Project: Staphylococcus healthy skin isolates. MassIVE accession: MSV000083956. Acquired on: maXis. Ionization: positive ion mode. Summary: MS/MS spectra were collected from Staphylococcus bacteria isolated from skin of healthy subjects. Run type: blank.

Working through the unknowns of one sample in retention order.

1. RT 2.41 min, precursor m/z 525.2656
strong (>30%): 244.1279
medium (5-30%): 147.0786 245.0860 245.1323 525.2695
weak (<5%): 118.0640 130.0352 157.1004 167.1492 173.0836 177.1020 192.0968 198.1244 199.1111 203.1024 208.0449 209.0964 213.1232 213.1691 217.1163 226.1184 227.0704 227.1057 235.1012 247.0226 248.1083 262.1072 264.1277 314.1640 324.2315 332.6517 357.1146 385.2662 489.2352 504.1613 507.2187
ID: Ion C23H37N6O8+, likely [M+H]+ of C23H36N6O8; structure open. Likely class: Polypeptides. This scan alone may not settle the call.
Fragment ions: 525.2695 C23H37N6O8+ (precursor) | 244.1279 C10H18N3O4+ | 226.1184 C10H16N3O3+

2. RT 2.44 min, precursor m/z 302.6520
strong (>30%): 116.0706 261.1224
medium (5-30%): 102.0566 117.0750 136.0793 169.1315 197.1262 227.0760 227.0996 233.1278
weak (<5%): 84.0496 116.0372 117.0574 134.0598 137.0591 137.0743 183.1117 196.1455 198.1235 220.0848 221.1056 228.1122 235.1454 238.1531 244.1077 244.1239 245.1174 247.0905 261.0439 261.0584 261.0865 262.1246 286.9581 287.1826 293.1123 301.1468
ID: By mass alone: 102.0566 C4H8NO2+.

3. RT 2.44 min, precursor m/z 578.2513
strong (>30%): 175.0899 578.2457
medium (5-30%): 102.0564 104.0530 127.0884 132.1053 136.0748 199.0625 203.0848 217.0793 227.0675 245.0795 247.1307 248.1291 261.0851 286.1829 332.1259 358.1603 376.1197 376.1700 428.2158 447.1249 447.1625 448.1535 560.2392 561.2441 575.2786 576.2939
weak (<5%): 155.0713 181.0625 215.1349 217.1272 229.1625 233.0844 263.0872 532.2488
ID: Precursor loses H2O to 560.2392. By mass alone: 102.0564 C4H8NO2+. Candidate ion formulas, none certain: C28H40N3O8S+ (80% of fragment height).

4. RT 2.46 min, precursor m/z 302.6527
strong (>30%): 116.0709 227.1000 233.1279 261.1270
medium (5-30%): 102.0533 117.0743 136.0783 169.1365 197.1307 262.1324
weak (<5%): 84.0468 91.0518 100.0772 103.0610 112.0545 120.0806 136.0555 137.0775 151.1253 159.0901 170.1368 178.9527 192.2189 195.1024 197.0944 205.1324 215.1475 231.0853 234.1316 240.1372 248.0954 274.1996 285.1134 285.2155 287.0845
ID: By mass alone: 102.0533 C4H8NO2+.

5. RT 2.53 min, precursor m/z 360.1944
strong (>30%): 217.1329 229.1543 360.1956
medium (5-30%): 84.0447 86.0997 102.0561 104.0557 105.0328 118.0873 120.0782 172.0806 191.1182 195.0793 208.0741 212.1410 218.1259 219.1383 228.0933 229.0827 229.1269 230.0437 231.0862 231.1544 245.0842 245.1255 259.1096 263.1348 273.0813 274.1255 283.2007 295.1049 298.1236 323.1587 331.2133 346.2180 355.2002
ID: Ion C19H26N3O4+, likely [M+H]+ of C19H25N3O4; structure open. This scan alone may not settle the call.
Fragment ions: 245.1255 C14H17N2O2+ | 230.0437 C12H8NO4+ | 229.1543 C11H21N2O3+ | 217.1329 C13H17N2O+ | 195.0793 C14H11O+ | 191.1182 C11H15N2O+ | 118.0873 C5H12NO2+ | 105.0328 C7H5O+ | 102.0561 C4H8NO2+ | 84.0447 C4H6NO+
Structure candidates for C19H25N3O4 [M+H]+, most likely first: Pro-Phe-Pro, O=C(NC(Cc1ccccc1)C(=O)N1CCCC1C(=O)O)C1CCCN1: 0.43 | Phe-Pro-Pro, NC(Cc1ccccc1)C(=O)N1CCCC1C(=O)N1CCCC1C(=O)O: 0.05 | other: 0.52

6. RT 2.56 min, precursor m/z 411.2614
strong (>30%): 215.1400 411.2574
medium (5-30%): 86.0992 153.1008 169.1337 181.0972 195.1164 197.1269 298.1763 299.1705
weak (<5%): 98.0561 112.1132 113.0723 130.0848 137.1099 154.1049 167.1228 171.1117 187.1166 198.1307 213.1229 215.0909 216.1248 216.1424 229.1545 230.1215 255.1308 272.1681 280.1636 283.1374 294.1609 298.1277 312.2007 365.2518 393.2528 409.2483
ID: Ion C20H35N4O5+, likely [M+H]+ of C20H34N4O5; structure open.
Fragment ions: 411.2574 C20H35N4O5+ (precursor) | 393.2528 C20H33N4O4+ | 365.2518 C19H33N4O3+ | 299.1705 C13H23N4O4+ | 283.1374 C12H19N4O4+ | 280.1636 C14H22N3O3+ | 255.1308 C12H19N2O4+ | 229.1545 C11H21N2O3+ | 215.1400 C10H19N2O3+ | 213.1229 C10H17N2O3+ | 197.1269 C10H17N2O2+ | 195.1164 C15H15+ | 187.1166 C7H15N4O2+ | 181.0972 C9H13N2O2+ | 171.1117 C8H15N2O2+ | 169.1337 C9H17N2O+ | 153.1008 C8H13N2O+

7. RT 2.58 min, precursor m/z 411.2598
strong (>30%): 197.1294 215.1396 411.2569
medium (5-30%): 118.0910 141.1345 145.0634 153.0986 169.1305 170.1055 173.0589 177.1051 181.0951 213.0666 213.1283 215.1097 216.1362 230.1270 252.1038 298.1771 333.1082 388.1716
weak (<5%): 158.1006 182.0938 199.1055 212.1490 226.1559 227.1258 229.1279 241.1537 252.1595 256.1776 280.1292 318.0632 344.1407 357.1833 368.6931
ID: Ion C20H35N4O5+, likely [M+H]+ of C20H34N4O5; structure open. This scan alone may not settle the call.
Fragment ions: 411.2569 C20H35N4O5+ (precursor) | 280.1292 C13H18N3O4+ | 252.1595 C14H22NO3+ | 241.1537 C12H21N2O3+ | 229.1279 C9H17N4O3+ | 227.1258 C12H19O4+ | 226.1559 C11H20N3O2+ | 215.1396 C10H19N2O3+ | 213.1283 C15H17O+ | 213.0666 C12H9N2O2+ | 197.1294 C10H17N2O2+ | 181.0951 C9H13N2O2+ | 173.0589 C11H9O2+ | 145.0634 C10H9O+

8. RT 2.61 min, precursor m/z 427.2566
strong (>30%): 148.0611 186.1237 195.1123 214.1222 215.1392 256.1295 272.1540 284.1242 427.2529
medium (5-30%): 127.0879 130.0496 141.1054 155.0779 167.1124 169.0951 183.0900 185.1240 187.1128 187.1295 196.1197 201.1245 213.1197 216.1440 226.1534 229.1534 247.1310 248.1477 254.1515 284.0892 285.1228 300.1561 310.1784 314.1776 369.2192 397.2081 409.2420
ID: Tentative composition C20H35N4O6+.
Fragment ions: 427.2529 C20H35N4O6+ (precursor) | 409.2420 C20H33N4O5+ | 397.2081 C18H29N4O6+ | 314.1776 C19H24NO3+ | 284.1242 C12H18N3O5+ | 284.0892 C11H14N3O6+ | 256.1295 C11H18N3O4+ | 248.1477 C11H22NO5+ | 229.1534 C11H21N2O3+ | 226.1534 C11H20N3O2+ | 215.1392 C10H19N2O3+ | 214.1222 C14H16NO+ | 213.1197 C5H17N4O5+ | 201.1245 C9H17N2O3+ | 195.1123 C10H15N2O2+ | 187.1128 C13H15O+ | 186.1237 C8H16N3O2+ | 183.0900 C12H11N2+ | 169.0951 C8H13N2O2+ | 167.1124 C4H15N4O3+ | 148.0611 C5H10NO4+ | 130.0496 C5H8NO3+ | 127.0879 C6H11N2O+

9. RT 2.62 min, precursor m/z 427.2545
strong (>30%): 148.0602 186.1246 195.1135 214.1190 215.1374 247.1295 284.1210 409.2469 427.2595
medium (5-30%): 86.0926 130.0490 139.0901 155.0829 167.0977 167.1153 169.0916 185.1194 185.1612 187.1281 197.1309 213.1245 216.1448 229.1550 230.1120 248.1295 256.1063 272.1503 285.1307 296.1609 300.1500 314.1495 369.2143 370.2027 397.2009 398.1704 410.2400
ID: Tentative composition C20H35N4O6+.
Fragment ions: 427.2595 C20H35N4O6+ (precursor) | 409.2469 C20H33N4O5+ | 369.2143 C17H29N4O5+ | 314.1495 C17H20N3O3+ | 285.1307 C14H21O6+ | 284.1210 C12H18N3O5+ | 272.1503 C13H22NO5+ | 248.1295 C14H18NO3+ | 247.1295 C10H19N2O5+ | 230.1120 C9H16N3O4+ | 229.1550 C11H21N2O3+ | 215.1374 C10H19N2O3+ | 214.1190 C9H16N3O3+ | 213.1245 C10H17N2O3+ | 197.1309 C15H17+ | 195.1135 C10H15N2O2+ | 186.1246 C8H16N3O2+ | 167.1153 C4H15N4O3+ | 155.0829 C7H11N2O2+ | 148.0602 C5H10NO4+ | 130.0490 C5H8NO3+

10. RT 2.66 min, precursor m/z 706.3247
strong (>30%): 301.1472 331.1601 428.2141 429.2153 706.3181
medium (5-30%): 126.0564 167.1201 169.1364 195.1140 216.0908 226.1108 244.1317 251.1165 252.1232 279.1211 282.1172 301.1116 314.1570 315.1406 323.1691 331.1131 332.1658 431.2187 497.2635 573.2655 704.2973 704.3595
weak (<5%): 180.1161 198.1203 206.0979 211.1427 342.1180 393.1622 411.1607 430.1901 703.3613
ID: Tentative composition C32H48N7O9S+. This scan alone may not settle the call.
Fragment ions: 706.3181 C32H48N7O9S+ (precursor) | 216.0908 C7H14N5OS+ | 211.1427 C11H19N2O2+ | 180.1161 C6H18N3OS+ | 126.0564 C6H8NO2+
Structure candidates for C32H47N7O9S [M+H]+, most likely first: CSCCC(N)C(=O)NC(Cc1ccccc1)C(=O)N1CCCC1C(=O)N1CCCC1C(=O)NC(CCC(N)=O)C(=O)NC(CO)C(=O)O (in silico): 0.11 | other: 0.89

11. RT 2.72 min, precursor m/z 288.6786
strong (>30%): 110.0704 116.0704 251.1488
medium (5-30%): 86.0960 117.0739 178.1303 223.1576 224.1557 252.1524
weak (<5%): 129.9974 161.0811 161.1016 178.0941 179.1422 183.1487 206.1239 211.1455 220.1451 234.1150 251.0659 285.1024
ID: By mass alone: 86.0960 C5H12N+.

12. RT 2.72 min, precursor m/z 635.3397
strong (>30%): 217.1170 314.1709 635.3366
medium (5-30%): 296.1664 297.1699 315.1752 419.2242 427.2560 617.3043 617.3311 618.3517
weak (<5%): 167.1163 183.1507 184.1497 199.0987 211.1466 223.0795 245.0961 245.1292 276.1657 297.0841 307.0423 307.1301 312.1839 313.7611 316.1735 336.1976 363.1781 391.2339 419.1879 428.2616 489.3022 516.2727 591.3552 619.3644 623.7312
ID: Ion C30H47N6O9+, likely [M+H]+ of C30H46N6O9; structure open.
Fragment ions: 635.3366 C30H47N6O9+ (precursor) | 617.3311 C30H45N6O8+ | 296.1664 C19H22NO2+ | 211.1466 C16H19+

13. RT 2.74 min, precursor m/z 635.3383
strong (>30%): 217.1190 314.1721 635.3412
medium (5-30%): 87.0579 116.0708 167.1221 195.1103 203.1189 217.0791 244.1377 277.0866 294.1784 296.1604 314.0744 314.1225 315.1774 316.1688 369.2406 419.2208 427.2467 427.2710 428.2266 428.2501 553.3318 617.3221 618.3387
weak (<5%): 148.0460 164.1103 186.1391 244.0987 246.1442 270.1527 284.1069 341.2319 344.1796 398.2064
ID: Tentative composition C30H47N6O9+. This scan alone may not settle the call.
Fragment ions: 635.3412 C30H47N6O9+ (precursor) | 617.3221 C30H45N6O8+ | 553.3318 C26H45N6O7+ | 296.1604 C14H22N3O4+ | 246.1442 C10H20N3O4+ | 244.1377 C9H18N5O3+ | 203.1189 C12H15N2O+ | 116.0708 C5H10NO2+

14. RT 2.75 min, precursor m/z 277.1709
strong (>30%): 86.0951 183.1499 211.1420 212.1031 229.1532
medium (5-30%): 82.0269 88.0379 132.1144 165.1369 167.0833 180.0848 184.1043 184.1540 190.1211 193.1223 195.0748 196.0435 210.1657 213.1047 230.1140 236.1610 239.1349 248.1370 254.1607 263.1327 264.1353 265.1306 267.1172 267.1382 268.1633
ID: By mass alone: 132.1144 C5H14N3O+, 88.0379 C3H6NO2+, 86.0951 C5H12N+.

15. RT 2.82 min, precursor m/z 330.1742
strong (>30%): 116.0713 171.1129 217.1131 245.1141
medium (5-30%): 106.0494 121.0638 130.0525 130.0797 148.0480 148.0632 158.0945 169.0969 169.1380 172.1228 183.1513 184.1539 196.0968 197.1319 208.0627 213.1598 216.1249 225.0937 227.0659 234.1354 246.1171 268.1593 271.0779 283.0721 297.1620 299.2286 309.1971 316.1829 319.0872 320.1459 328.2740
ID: By mass alone: 116.0713 C5H10NO2+, 106.0494 C3H8NO3+.
